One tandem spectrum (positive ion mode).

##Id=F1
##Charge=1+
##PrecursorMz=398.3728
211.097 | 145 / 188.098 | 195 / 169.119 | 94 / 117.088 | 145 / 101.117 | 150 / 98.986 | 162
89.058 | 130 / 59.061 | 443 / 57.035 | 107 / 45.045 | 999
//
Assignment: By mass alone: 59.061 C2H7N2+. Tentative formulas, best first: C23H48N3O2+ 0.18. tR 136.4 min.

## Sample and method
Species: Homo sapiens
Mass spectrometer: 6545 Q-TOF LC/MS
Data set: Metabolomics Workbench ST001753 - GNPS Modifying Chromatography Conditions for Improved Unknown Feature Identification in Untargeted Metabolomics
Tags: GNPS
MassIVE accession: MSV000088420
